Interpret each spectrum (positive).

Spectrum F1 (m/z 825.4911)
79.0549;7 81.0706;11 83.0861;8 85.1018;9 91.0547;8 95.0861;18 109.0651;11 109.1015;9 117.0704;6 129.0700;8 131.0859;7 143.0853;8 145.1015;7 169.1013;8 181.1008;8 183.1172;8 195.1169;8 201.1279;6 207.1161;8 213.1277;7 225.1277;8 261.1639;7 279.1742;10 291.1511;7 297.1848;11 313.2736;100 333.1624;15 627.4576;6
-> Fragments with one fitting formula: 169.1013 C13H13+, 145.1015 C11H13+, 131.0859 C10H11+, 129.0700 C10H9+, 117.0704 C9H9+, 109.1015 C8H13+, 109.0651 C7H9O+, 95.0861 C7H11+, 91.0547 C7H7+, 85.1018 C6H13+, 83.0861 C6H11+, 81.0706 C6H9+, 79.0549 C6H7+. RT = 482 s

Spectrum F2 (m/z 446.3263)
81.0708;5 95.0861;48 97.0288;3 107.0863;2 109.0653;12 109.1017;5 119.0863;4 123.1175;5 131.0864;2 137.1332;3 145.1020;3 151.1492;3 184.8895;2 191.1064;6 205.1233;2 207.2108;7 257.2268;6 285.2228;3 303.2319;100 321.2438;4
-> Likely formula C27H40O4 ([M+NH4]+, ion C27H44NO4+). RT = 558 s

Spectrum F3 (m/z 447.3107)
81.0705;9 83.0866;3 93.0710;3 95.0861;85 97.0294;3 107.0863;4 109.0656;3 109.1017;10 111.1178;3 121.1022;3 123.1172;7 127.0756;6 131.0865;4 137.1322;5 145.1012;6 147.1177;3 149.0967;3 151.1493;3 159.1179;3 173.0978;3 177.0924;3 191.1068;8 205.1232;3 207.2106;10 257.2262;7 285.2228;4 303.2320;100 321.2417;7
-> The ion is C27H43O5+. RT = 498 s

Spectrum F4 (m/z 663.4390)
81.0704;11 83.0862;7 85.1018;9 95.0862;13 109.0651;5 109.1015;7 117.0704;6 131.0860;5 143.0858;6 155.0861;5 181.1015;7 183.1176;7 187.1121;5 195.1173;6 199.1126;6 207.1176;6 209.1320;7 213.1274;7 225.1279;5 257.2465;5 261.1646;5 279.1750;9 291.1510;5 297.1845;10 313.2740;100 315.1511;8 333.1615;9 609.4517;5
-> Fragments with one fitting formula: 155.0861 C12H11+, 143.0858 C11H11+, 131.0860 C10H11+, 117.0704 C9H9+, 109.1015 C8H13+, 95.0862 C7H11+, 85.1018 C6H13+, 83.0862 C6H11+, 81.0704 C6H9+. RT = 482 s

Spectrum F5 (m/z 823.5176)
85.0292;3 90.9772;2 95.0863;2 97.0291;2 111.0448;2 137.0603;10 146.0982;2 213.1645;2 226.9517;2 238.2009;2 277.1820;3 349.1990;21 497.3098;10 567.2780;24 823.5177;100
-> Fragments with one fitting formula: 137.0603 C8H9O2+, 111.0448 C6H7O2+, 97.0291 C5H5O2+, 95.0863 C7H11+, 85.0292 C4H5O2+. RT = 609 s

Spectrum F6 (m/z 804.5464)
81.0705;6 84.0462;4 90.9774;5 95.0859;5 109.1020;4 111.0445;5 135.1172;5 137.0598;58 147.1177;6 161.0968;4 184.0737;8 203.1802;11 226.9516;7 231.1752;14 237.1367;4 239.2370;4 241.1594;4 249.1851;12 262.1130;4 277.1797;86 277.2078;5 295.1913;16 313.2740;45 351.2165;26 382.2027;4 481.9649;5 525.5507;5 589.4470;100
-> Fragments with one fitting formula: 147.1177 C11H15+, 135.1172 C10H15+, 81.0705 C6H9+. RT = 547 s

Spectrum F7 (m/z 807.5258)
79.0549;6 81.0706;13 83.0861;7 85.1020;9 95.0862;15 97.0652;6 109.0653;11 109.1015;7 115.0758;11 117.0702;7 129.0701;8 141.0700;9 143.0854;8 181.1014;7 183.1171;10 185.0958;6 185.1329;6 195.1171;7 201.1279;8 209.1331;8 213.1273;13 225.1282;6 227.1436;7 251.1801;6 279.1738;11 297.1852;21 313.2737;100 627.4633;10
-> Mass differences fit C6H12O6 to 627.4633. Fragments with one fitting formula: 141.0700 C11H9+, 129.0701 C10H9+, 117.0702 C9H9+, 115.0758 C6H11O2+, 109.1015 C8H13+, 109.0653 C7H9O+, 97.0652 C6H9O+, 95.0862 C7H11+, 85.1020 C6H13+, 83.0861 C6H11+, 81.0706 C6H9+, 79.0549 C6H7+. RT = 485 s

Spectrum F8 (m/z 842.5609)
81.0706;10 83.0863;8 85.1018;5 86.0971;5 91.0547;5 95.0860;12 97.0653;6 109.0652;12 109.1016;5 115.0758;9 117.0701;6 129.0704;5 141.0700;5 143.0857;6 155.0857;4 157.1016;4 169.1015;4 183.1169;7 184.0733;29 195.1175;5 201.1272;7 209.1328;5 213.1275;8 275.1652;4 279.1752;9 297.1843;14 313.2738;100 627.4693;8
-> Fragments with one fitting formula: 143.0857 C11H11+, 141.0700 C11H9+, 117.0701 C9H9+, 115.0758 C6H11O2+, 109.0652 C7H9O+, 97.0653 C6H9O+, 95.0860 C7H11+, 85.1018 C6H13+, 83.0863 C6H11+, 81.0706 C6H9+. RT = 484 s

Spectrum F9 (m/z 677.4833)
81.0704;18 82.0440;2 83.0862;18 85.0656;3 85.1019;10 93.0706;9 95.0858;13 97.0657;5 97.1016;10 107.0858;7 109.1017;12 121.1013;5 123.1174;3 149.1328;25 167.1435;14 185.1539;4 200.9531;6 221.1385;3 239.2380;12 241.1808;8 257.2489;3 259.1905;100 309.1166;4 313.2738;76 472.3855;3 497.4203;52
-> Mass differences fit C6H12O6 to 497.4203. Fragments with one fitting formula: 167.1435 C11H19O+, 149.1328 C11H17+, 109.1017 C8H13+, 107.0858 C8H11+, 97.1016 C7H13+, 95.0858 C7H11+, 93.0706 C7H9+, 85.1019 C6H13+, 83.0862 C6H11+, 81.0704 C6H9+. RT = 524 s

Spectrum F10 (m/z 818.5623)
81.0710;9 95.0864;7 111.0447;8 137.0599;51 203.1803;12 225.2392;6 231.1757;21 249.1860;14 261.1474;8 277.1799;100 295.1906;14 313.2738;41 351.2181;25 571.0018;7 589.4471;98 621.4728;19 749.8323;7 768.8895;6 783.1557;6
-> Fragments with one fitting formula: 111.0447 C6H7O2+, 95.0864 C7H11+. RT = 609 s

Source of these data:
Species: Stachytarpheta cayennensis
Mass spectrometer: Q Exactive
Extract: methanol-water (4:1)
Method: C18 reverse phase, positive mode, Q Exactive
Material: plant
Latitude and longitude as deposited: 21.64 N, 158.07 W
Title: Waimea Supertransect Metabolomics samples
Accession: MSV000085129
